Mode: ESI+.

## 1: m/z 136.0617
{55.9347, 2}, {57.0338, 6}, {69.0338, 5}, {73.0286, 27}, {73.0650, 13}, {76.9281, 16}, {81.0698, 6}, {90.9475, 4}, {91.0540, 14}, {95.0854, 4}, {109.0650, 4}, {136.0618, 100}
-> Ion formula probably C5H6N5+. A better scan would help confirm this. Observed at 0.2 min.

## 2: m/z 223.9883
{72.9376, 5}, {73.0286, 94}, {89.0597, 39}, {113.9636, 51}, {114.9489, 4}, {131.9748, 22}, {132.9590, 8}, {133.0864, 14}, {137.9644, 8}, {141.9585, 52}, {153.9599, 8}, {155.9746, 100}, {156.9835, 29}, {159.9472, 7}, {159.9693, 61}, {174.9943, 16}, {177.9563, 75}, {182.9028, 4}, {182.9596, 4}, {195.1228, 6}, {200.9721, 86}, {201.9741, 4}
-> Reads as inorganic or metal-containing ion. (p = 0.80). Observed at 0.2 min.

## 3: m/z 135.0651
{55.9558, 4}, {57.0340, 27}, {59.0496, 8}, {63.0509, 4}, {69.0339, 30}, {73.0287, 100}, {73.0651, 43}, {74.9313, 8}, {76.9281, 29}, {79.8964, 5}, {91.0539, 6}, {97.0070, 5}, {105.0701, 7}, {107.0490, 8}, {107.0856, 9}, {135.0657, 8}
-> C5H11O4+; most likely C5H10O4 as [M+H]+. No structure assigned. (p = 0.83). Observed at 0.2 min.
Peak formulas, by exact mass: 57.0340 C3H5O+ (loss of C2H6O3); 59.0496 C3H7O+ (loss of C2H4O3); 69.0339 C4H5O+ (loss of CH6O3); 73.0287 C3H5O2+ (loss of C2H6O2); 73.0651 C4H9O+ (loss of CH2O3); 135.0657 precursor
Structure candidates for C5H10O4 [M+H]+, most likely first: 2,5-Anhydro-xylitol, OCC1OCC(O)C1O (0.13); oxane-3,4,5-triol, OC1COCC(O)C1O (0.11); 1-(oxiran-2-yl)propane-1,2,3-triol, OCC(O)C(O)C1CO1 (0.04); not listed (0.72)

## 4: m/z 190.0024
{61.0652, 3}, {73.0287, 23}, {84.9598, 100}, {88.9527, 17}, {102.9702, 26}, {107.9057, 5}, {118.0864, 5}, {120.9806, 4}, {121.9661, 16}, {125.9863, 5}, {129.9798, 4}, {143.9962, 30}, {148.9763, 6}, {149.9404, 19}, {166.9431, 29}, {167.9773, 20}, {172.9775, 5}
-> Reads as inorganic or metal-containing ion. (p = 0.80). Observed at 0.2 min.

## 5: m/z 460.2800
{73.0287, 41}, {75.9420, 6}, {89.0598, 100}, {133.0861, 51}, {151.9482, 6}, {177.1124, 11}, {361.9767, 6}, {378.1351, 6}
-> Tentatively decaethylene glycol, OCCOCCOCCOCCOCCOCCOCCOCCOCCOCCO (C20H42O11, [M+H]+). What was isolated is the M+1 isotope of that ion. (p = 0.55). Observed at 0.2 min.

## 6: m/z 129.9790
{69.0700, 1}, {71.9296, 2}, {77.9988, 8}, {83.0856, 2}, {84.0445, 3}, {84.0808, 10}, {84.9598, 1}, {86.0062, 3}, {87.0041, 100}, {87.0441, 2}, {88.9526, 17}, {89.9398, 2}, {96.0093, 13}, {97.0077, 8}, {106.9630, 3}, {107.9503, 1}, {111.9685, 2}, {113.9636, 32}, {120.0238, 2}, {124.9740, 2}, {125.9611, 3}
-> Reads as nickel adduct ion (NiC3H6NO+). A better scan would help confirm this. (p = 0.90). Observed at 0.2 min.

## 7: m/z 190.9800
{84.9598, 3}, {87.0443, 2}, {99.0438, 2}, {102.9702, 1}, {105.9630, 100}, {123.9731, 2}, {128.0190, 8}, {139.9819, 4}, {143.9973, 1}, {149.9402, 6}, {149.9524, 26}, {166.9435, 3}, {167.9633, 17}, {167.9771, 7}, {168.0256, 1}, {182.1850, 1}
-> Reads as inorganic or metal-containing ion. (p = 0.80). Observed at 0.2 min.

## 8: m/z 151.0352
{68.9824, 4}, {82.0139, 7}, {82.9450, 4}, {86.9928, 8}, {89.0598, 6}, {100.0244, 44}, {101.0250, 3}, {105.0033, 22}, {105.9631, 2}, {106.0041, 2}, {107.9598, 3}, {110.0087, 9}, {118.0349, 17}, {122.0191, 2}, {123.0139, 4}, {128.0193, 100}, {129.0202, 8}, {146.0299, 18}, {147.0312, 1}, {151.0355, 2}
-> Reads as magnesium adduct ion (MgC5H7N2O2+). (p = 0.79). Observed at 0.2 min.

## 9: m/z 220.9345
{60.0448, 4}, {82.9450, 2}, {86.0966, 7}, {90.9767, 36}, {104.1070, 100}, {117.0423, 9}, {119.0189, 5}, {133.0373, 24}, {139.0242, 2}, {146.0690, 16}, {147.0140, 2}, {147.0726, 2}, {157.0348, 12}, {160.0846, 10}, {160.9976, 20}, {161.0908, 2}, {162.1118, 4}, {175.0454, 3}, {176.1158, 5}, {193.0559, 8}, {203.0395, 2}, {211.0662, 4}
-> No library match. Formula: undetermined. Observed at 0.2 min.

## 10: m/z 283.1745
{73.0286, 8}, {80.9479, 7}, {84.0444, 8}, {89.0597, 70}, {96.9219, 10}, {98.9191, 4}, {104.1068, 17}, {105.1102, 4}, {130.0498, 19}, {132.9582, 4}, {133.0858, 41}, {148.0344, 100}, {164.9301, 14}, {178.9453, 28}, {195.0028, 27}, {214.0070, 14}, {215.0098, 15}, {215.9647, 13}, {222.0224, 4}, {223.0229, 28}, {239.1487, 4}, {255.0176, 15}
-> Ion formula probably C12H27O7+. Much of the strong signal is not assigned to this ion. Observed at 0.2 min.

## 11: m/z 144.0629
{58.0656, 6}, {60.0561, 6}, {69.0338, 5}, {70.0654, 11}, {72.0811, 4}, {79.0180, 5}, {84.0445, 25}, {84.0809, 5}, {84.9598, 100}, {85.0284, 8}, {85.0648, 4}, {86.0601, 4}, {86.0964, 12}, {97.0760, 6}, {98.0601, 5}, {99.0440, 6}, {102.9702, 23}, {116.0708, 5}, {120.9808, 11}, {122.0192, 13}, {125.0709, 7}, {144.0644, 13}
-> Reads as inorganic or metal-containing ion. A better scan would help confirm this. (p = 0.78). Observed at 0.3 min.

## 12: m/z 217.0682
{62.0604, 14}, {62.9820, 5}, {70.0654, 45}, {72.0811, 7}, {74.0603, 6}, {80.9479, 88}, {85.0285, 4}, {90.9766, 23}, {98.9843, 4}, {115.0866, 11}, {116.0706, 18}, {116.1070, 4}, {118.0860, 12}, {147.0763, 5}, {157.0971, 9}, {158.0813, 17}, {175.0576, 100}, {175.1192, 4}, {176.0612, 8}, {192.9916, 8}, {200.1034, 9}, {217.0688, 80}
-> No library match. Formula: undetermined. Mass differences fit C2H2O to 175.0576. By mass alone: 74.0603 C3H8NO+, 70.0654 C4H8N+, 62.0604 C2H8NO+. Possible markers: 70.0654 (proline immonium). Observed at 0.3 min.

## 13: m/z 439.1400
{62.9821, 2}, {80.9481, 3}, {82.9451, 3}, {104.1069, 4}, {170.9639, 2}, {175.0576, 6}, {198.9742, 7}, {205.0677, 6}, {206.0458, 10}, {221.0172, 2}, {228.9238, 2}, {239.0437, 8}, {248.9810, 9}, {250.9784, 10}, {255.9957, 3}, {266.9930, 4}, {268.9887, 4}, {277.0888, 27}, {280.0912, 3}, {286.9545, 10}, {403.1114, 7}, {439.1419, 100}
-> Ion formula probably C15H28NaO13+. A better scan would help confirm this. Observed at 0.3 min.

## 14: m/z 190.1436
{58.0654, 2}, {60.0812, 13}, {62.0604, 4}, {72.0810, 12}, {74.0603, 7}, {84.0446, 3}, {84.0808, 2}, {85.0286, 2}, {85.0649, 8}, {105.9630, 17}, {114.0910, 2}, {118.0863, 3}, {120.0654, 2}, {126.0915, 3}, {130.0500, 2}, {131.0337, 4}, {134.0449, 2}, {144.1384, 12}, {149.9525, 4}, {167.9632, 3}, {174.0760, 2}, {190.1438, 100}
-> Ion formula C9H20NO3+; adduct and structure open. (p = 0.99). Observed at 0.3 min.
Peak formulas, by exact mass: 58.0654 C3H8N+; 60.0812 C3H10N+; 62.0604 C2H8NO+; 72.0810 C4H10N+; 74.0603 C3H8NO+; 84.0446 C4H6NO+; 84.0808 C5H10N+; 85.0286 C4H5O2+; 85.0649 C5H9O+; 114.0910 C6H12NO+ (loss of C3H8O2); 118.0863 C5H12NO2+ (loss of C4H8O); 120.0654 C4H10NO3+ (loss of C5H10); 126.0915 C7H12NO+ (loss of C2H8O2); 144.1384 C8H18NO+ (loss of CH2O2); 190.1438 precursor

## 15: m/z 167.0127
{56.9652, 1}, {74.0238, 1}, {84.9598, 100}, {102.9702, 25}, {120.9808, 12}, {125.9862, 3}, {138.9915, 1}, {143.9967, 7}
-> Reads as inorganic or metal-containing ion. (p = 0.80). Observed at 0.3 min.

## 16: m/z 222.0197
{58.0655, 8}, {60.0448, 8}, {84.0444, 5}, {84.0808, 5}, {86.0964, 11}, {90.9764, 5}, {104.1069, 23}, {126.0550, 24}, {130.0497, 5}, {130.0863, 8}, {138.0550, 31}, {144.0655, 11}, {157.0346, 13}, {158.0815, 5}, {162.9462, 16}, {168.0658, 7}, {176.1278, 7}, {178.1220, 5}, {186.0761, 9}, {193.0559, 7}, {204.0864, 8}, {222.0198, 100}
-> Ion formula probably C5H13KNO4S+. A better scan would help confirm this. Observed at 0.3 min.

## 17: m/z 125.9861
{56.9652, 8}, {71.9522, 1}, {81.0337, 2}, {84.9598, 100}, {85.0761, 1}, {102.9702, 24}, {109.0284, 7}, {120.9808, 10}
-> Reads as calcium adduct ion (CaC3H4NO2+). (p = 0.65). Observed at 0.3 min.

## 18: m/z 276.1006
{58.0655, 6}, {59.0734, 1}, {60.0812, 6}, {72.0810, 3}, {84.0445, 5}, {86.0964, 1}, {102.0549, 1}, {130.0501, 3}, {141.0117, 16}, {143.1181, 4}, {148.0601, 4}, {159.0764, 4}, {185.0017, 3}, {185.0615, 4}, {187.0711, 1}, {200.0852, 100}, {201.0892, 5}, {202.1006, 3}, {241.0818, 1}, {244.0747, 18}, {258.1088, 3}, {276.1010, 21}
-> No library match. Tentative formulas, best first: C10H18N3O4S+ (score 0.64, explains 86%). The first would be C10H17N3O4S as [M+H]+. Under C10H18N3O4S+: fragment formulas: 244.0747 C9H14N3O3S+, 200.0852 C8H14N3OS+, 159.0764 C6H11N2O3+, 148.0601 C5H10NO4+, 141.0117 C5H5N2OS+, 84.0445 C4H6NO+, 60.0812 C3H10N+, 58.0655 C3H8N+. Mass differences fit CH4O to 244.0747. Observed at 0.3 min.

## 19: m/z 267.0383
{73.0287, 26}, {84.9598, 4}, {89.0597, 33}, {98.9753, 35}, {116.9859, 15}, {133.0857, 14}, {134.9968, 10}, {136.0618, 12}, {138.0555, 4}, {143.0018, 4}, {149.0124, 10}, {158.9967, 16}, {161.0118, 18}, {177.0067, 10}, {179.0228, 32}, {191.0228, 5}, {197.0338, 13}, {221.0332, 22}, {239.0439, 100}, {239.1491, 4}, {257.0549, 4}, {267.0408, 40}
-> Reads as metal adduct ion. (p = 0.75). Observed at 0.3 min.

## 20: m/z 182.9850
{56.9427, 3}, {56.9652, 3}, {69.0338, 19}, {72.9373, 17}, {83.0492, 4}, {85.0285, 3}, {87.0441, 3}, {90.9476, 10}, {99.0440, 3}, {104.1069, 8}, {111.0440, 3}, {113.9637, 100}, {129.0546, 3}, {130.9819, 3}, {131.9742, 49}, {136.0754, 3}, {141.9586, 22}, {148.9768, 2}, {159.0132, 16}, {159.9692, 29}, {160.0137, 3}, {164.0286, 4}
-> Reads as inorganic or metal-containing ion. (p = 0.80). Observed at 0.3 min.

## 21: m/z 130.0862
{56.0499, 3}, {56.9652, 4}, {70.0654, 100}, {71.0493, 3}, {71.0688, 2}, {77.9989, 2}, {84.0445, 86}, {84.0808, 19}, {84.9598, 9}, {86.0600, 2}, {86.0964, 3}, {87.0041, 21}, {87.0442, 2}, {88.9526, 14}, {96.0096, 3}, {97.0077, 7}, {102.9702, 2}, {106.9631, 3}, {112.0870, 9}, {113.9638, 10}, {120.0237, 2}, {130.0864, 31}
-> Ion formula C6H12NO2+; adduct and structure open. A better scan would help confirm this. (p = 0.97). Observed at 0.3 min.
Peak formulas, by exact mass: 70.0654 C4H8N+ (loss of C2H4O2); 84.0445 C4H6NO+ (loss of C2H6O); 84.0808 C5H10N+ (loss of CH2O2); 130.0864 precursor

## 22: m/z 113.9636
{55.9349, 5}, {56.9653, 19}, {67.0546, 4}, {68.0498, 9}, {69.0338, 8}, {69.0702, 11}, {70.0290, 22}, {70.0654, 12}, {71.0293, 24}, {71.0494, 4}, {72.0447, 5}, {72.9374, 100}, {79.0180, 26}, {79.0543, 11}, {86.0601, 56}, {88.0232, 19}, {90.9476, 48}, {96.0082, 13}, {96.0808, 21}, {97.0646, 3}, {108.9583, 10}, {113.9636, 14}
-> Reads as iron adduct ion (FeC2H4NO+). (p = 0.97). Observed at 0.4 min.

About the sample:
Source given for the study: environmental samples
Mass spectrometer: Q Exactive
Preparation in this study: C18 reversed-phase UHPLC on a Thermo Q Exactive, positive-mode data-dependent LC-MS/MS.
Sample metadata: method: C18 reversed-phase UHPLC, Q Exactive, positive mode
Study: EMP 500 Metabolomics
Tags: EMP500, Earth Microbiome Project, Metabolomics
